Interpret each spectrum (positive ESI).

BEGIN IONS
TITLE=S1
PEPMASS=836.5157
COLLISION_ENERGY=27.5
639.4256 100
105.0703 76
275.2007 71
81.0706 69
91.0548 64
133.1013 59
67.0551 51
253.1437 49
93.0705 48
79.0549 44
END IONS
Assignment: Ion C45H74NO13+, likely [M+NH4]+ of C45H70O13; structure open.
Fragment ions: 67.0551 C5H7+ | 79.0549 C6H7+ | 81.0706 C6H9+ | 91.0548 C7H7+ | 93.0705 C7H9+ | 105.0703 C8H9+ | 133.1013 C10H13+ | 253.1437 C14H21O4+ | 275.2007 C18H27O2+ | 639.4256 C39H59O7+

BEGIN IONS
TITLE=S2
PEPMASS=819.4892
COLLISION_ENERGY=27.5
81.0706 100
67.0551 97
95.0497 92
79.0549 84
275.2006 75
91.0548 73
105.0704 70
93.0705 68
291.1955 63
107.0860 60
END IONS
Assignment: Low-mass fragments fit 107.0860 C8H11+, 105.0704 C8H9+, 95.0497 C6H7O+, 93.0705 C7H9+, 91.0548 C7H7+, 81.0706 C6H9+, 79.0549 C6H7+. No confident formula. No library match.

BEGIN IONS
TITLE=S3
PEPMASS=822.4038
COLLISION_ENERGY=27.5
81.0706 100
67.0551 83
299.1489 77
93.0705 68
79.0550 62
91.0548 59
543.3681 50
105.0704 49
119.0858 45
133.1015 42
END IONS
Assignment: Low-mass fragments fit 133.1015 C10H13+, 119.0858 C9H11+, 105.0704 C8H9+, 93.0705 C7H9+, 91.0548 C7H7+, 81.0706 C6H9+, 79.0550 C6H7+. No confident formula. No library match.

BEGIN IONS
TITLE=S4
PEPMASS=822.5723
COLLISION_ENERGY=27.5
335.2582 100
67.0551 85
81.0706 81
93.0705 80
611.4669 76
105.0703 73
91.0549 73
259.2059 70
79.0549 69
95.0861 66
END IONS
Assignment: Low-mass fragments fit 105.0703 C8H9+, 95.0861 C7H11+, 93.0705 C7H9+, 91.0549 C7H7+, 81.0706 C6H9+, 79.0549 C6H7+. No confident formula. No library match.

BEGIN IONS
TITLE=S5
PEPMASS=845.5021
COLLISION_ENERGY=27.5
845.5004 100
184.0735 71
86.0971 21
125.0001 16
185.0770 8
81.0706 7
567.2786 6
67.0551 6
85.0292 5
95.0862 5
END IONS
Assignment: Low-mass fragments fit 95.0862 C7H11+, 86.0971 C5H12N+. No confident formula. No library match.

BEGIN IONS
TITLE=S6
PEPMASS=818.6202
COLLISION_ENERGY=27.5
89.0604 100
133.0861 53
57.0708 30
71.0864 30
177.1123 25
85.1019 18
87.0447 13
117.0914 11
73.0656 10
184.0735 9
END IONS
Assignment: Tentatively CCCCCCCCCCCCCCCOCCOCCOCCOCCOCCOCCOCCOCCOCCOCCOCCOCCOCCO or a related isomer (C41H84O14, [M+NH4]+). Class: Organooxygen compounds.
Possible structures for C41H84O14 [M+NH4]+ (probability): 0.51 CCCCCCCCCCCCCCCOCCOCCOCCOCCOCCOCCOCCOCCOCCOCCOCCOCCOCCO | 0.49 other
Fragment ions: 57.0708 C4H9+ | 71.0864 C5H11+ | 73.0656 C4H9O+ | 85.1019 C6H13+ | 87.0447 C4H7O2+ | 89.0604 C4H9O2+ | 117.0914 C6H13O2+ | 133.0861 C6H13O3+ | 177.1123 C8H17O4+

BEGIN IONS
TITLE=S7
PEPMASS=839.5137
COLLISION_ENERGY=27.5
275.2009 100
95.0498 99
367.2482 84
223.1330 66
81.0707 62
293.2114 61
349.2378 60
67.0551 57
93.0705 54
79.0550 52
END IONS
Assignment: Low-mass fragments fit 95.0498 C6H7O+, 93.0705 C7H9+. No confident formula. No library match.

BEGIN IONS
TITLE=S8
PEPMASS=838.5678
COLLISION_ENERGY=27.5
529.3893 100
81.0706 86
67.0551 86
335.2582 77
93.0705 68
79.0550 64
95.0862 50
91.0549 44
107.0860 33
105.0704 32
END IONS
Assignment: Low-mass fragments fit 107.0860 C8H11+, 105.0704 C8H9+, 95.0862 C7H11+, 93.0705 C7H9+, 91.0549 C7H7+. No confident formula. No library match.

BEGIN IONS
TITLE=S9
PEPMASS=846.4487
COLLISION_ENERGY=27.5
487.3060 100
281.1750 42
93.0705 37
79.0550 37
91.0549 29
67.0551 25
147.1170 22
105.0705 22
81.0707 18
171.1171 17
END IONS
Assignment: Ion C41H68NO17+, likely [M+NH4]+ of C41H64O17; structure open.
Fragment ions: 67.0551 C5H7+ | 79.0550 C6H7+ | 81.0707 C6H9+ | 91.0549 C7H7+ | 93.0705 C7H9+ | 105.0705 C8H9+ | 147.1170 C11H15+ | 171.1171 C13H15+ | 281.1750 C16H25O4+ | 487.3060 C29H43O6+

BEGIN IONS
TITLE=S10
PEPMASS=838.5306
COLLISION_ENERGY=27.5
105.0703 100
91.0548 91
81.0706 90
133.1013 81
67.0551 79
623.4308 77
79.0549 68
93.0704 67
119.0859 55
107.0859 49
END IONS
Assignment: Ion formula probably C45H76NO13+.
Fragment ions: 67.0551 C5H7+ | 79.0549 C6H7+ | 81.0706 C6H9+ | 91.0548 C7H7+ | 93.0704 C7H9+ | 105.0703 C8H9+ | 107.0859 C8H11+ | 119.0859 C9H11+ | 133.1013 C10H13+

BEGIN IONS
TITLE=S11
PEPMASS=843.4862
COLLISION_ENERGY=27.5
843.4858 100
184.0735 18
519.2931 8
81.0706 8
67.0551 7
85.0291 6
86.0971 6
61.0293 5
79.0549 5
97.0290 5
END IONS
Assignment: Low-mass fragments fit 97.0290 C5H5O2+, 86.0971 C5H12N+, 85.0291 C4H5O2+, 81.0706 C6H9+, 79.0549 C6H7+. No confident formula. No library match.

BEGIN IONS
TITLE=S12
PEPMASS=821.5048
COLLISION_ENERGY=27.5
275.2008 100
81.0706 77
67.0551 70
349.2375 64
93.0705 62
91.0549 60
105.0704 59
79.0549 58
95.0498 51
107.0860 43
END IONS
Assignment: Low-mass fragments fit 107.0860 C8H11+, 105.0704 C8H9+, 95.0498 C6H7O+, 93.0705 C7H9+, 91.0549 C7H7+, 81.0706 C6H9+, 79.0549 C6H7+. No confident formula. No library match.

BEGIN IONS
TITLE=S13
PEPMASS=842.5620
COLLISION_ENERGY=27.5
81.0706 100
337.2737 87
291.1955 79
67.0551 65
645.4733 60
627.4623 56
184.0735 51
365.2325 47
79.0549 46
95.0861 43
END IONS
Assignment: Low-mass fragments fit 95.0861 C7H11+, 81.0706 C6H9+, 79.0549 C6H7+. No confident formula. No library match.

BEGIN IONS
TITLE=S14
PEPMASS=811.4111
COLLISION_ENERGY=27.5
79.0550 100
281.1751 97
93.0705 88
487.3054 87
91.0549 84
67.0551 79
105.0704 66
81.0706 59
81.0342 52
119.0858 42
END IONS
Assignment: Losses from the precursor: C12H20O10 to 487.3054. Low-mass fragments fit 119.0858 C9H11+, 105.0704 C8H9+, 93.0705 C7H9+, 91.0549 C7H7+. No confident formula. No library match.

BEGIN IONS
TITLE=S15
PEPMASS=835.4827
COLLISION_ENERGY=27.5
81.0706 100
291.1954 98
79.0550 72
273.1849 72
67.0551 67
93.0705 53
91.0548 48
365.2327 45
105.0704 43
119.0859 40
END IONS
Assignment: Low-mass fragments fit 119.0859 C9H11+, 105.0704 C8H9+, 93.0705 C7H9+, 91.0548 C7H7+, 81.0706 C6H9+. No confident formula. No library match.

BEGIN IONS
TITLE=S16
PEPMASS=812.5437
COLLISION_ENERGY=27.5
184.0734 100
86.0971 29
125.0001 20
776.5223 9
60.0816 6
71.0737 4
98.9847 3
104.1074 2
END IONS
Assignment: Ion C44H79NO10P+, likely [M+H]+ of C44H78NO10P; structure open. Class: Glycerophospholipids.
Fragment ions: 60.0816 C3H10N+ | 86.0971 C5H12N+ | 125.0001 C2H6O4P+ | 184.0734 C5H15NO4P+ | 776.5223 C44H75NO8P+

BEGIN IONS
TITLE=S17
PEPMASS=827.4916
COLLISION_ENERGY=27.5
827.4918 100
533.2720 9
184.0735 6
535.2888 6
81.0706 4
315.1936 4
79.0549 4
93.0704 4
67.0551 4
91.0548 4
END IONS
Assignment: Low-mass fragments fit 93.0704 C7H9+, 91.0548 C7H7+, 81.0706 C6H9+, 79.0549 C6H7+. No confident formula. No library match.

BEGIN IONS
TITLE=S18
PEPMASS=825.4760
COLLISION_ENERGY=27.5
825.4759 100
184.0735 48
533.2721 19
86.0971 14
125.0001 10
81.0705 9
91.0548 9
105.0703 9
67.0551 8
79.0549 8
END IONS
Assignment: Low-mass fragments fit 105.0703 C8H9+, 91.0548 C7H7+, 86.0971 C5H12N+, 81.0705 C6H9+, 79.0549 C6H7+. No confident formula. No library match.

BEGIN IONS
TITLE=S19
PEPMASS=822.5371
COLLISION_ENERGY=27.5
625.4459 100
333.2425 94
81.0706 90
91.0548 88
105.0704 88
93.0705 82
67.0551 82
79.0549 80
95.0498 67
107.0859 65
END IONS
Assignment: Low-mass fragments fit 107.0859 C8H11+, 105.0704 C8H9+, 95.0498 C6H7O+, 93.0705 C7H9+, 91.0548 C7H7+, 81.0706 C6H9+, 79.0549 C6H7+. No confident formula. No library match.

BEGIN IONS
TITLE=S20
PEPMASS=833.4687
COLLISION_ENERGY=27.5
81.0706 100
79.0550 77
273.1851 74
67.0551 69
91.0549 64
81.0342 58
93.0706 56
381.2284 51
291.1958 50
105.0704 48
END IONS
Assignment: Low-mass fragments fit 105.0704 C8H9+, 93.0706 C7H9+, 91.0549 C7H7+. No confident formula. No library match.

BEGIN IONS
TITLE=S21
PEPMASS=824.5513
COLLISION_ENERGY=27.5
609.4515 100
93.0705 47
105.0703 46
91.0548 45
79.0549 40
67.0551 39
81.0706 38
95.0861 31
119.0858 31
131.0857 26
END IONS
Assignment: Ion formula probably C45H78NO12+.
Fragment ions: 67.0551 C5H7+ | 79.0549 C6H7+ | 81.0706 C6H9+ | 91.0548 C7H7+ | 93.0705 C7H9+ | 95.0861 C7H11+ | 105.0703 C8H9+ | 119.0858 C9H11+ | 131.0857 C10H11+

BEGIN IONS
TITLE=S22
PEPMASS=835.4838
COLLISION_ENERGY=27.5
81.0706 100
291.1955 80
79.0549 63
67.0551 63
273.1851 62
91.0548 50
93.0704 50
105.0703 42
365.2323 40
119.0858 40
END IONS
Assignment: Low-mass fragments fit 119.0858 C9H11+, 105.0703 C8H9+, 93.0704 C7H9+, 91.0548 C7H7+, 81.0706 C6H9+, 79.0549 C6H7+. No confident formula. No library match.

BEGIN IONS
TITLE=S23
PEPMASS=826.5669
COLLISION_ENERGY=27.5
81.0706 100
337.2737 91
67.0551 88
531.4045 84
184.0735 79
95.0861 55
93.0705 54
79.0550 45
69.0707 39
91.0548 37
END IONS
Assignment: Low-mass fragments fit 95.0861 C7H11+, 93.0705 C7H9+, 91.0548 C7H7+, 81.0706 C6H9+. No confident formula. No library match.

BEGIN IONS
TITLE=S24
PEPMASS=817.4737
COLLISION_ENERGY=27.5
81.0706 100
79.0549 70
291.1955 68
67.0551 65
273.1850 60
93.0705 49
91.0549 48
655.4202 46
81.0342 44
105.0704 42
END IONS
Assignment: Low-mass fragments fit 105.0704 C8H9+, 93.0705 C7H9+, 91.0549 C7H7+, 81.0706 C6H9+, 81.0342 C5H5O+, 79.0549 C6H7+. No confident formula. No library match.

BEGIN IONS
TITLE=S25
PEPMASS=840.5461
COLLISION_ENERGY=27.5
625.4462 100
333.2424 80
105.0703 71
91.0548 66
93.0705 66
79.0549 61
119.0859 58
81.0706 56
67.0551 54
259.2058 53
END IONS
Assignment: Low-mass fragments fit 119.0859 C9H11+, 105.0703 C8H9+, 93.0705 C7H9+, 91.0548 C7H7+, 81.0706 C6H9+, 79.0549 C6H7+. No confident formula. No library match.

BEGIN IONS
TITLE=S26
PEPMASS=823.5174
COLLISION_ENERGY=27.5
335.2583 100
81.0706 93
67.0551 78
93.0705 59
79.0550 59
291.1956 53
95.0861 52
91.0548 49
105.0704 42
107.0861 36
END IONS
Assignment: Low-mass fragments fit 107.0861 C8H11+, 105.0704 C8H9+, 95.0861 C7H11+, 93.0705 C7H9+, 91.0548 C7H7+, 81.0706 C6H9+. No confident formula. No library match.

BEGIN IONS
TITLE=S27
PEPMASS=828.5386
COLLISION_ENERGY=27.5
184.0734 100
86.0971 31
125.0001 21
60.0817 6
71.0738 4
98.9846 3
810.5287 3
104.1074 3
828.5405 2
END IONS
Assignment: Ion C44H79NO11P+, likely [M+H]+ of C44H78NO11P; structure open. Class: Glycerophospholipids.
Possible structures for C44H78NO11P [M+H]+ (probability): 0.46 CCCCCC=CCC1C(=CC2OC2CCCC(=O)OC(COC(=O)CCCCCCCCCCCCCCC)COP(=O)([O-])OCC[N+](C)(C)C)C(=O)CC1O | 0.04 CCCCCCCCCCCCCCCC(=O)OCC(COP(=O)([O-])OCC[N+](C)(C)C)OC(=O)CCCC=CCC1OC1C=C1C(=O)CC(O)C1CCCCC | 0.04 CCCCCC=CCC1OC1C=C1C(=O)CC(O)C1CCCC(=O)OC(COC(=O)CCCCCCCCCCCCCCC)COP(=O)([O-])OCC[N+](C)(C)C | 0.46 other
Fragment ions: 60.0817 C3H10N+ | 86.0971 C5H12N+ | 125.0001 C2H6O4P+ | 184.0734 C5H15NO4P+ | 828.5405 C44H79NO11P+ precursor

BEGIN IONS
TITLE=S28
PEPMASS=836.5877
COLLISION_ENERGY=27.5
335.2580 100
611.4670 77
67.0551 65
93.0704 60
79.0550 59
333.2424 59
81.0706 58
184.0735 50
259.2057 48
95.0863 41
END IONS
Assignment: Low-mass fragments fit 95.0863 C7H11+, 93.0704 C7H9+, 81.0706 C6H9+. No confident formula. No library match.

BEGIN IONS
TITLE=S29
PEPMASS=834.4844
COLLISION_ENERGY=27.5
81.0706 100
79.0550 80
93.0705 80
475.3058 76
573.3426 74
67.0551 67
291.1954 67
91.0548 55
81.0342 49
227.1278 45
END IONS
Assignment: Ion formula probably C41H72NO16+.
Fragment ions: 67.0551 C5H7+ | 79.0550 C6H7+ | 81.0342 C5H5O+ | 81.0706 C6H9+ | 91.0548 C7H7+ | 93.0705 C7H9+ | 227.1278 C12H19O4+ | 291.1954 C18H27O3+ | 475.3058 C28H43O6+

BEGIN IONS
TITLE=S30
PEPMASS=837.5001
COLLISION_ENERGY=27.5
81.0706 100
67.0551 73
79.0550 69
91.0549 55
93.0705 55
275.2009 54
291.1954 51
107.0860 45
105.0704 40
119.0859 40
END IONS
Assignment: Ion formula probably C45H73O14+.
Fragment ions: 67.0551 C5H7+ | 79.0550 C6H7+ | 81.0706 C6H9+ | 91.0549 C7H7+ | 93.0705 C7H9+ | 105.0704 C8H9+ | 107.0860 C8H11+ | 119.0859 C9H11+ | 275.2009 C18H27O2+ | 291.1954 C18H27O3+

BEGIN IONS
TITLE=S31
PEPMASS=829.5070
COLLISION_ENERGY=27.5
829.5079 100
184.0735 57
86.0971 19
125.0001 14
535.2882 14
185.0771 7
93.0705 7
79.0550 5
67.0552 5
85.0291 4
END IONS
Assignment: Low-mass fragments fit 93.0705 C7H9+, 86.0971 C5H12N+, 85.0291 C4H5O2+. No confident formula. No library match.

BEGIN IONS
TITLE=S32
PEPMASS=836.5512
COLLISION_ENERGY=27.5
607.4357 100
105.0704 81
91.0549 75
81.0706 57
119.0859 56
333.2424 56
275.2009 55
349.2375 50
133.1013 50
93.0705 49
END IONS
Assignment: Low-mass fragments fit 133.1013 C10H13+, 119.0859 C9H11+, 105.0704 C8H9+, 93.0705 C7H9+, 91.0549 C7H7+, 81.0706 C6H9+. No confident formula. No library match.

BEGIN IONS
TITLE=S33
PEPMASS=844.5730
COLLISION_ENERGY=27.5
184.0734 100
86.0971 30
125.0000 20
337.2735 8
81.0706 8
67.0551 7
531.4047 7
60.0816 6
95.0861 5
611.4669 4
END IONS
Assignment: Low-mass fragments fit 86.0971 C5H12N+, 81.0706 C6H9+. No confident formula. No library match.

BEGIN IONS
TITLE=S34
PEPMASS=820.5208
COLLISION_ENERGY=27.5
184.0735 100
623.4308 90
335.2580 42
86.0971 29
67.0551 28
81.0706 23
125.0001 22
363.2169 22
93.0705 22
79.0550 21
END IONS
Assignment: Low-mass fragments fit 93.0705 C7H9+, 86.0971 C5H12N+. No confident formula. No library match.

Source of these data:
Species named by the depositors: Begonia cucullata
Acquired on: Q Exactive
Project: Reference metabolome of Begonia cucullata, several tissues, redundant spectra removed
